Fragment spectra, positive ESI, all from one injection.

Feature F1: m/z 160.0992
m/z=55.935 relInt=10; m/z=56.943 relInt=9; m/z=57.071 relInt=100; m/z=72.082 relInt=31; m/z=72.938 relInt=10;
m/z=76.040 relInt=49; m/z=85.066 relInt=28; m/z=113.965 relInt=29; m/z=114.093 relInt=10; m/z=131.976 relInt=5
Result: Mass differences fit CH2O2 to 114.093, C2H5NO2 to 85.066. Eluted at 3.3 min.

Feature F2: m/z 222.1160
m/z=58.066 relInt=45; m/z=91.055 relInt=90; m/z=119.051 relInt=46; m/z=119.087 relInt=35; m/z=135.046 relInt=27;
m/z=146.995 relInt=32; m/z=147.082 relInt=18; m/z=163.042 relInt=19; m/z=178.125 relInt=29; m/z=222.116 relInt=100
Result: Ion formula probably C9H20NO3S+. Another ion of the same compound would help confirm this. Eluted at 4.1 min.

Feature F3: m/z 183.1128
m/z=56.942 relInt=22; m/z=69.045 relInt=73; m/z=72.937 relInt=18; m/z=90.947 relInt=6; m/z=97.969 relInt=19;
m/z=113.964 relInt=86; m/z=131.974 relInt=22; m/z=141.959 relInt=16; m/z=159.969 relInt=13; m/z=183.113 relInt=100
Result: Composition C9H15N2O2+; not identified further. Another ion of the same compound would help confirm this. Much of the strong signal is not assigned to this ion. Eluted at 2.7 min.

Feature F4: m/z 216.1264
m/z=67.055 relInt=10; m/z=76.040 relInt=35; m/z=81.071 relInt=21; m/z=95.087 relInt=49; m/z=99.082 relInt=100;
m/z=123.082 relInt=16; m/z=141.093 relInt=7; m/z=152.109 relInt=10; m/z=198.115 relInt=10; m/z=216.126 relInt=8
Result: Mass differences fit H2O to 198.115, CH2O2 + H2O to 152.109. Eluted at 3.7 min.

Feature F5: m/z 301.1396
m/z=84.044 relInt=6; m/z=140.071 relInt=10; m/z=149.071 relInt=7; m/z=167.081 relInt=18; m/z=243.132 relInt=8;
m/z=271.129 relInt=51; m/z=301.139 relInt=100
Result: Ion formula probably C16H22NaO4+. Another ion of the same compound would help confirm this. Eluted at 2.0 min.

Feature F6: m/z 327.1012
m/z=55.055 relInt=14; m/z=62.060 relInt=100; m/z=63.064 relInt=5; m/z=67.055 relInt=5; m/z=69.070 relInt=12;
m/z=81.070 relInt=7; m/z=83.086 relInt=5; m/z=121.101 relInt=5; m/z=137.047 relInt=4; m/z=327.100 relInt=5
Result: Low-mass fragments fit 121.101 C9H13+, 83.086 C6H11+, 81.070 C6H9+, 69.070 C5H9+, 62.060 C2H8NO+, 55.055 C4H7+. Formula candidates: C14H19N2O5S+ 0.43; C17H16ClN4O+ 0.13. Eluted at 8.6 min.

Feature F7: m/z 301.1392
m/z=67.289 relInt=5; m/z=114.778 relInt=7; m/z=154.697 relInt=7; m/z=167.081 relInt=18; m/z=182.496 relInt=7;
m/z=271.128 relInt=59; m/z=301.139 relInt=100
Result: Ion formula probably C16H22NaO4+. Another ion of the same compound would help confirm this. Eluted at 2.4 min.

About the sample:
Sample origin: Mus musculus
MS platform: Q Exactive
Dataset: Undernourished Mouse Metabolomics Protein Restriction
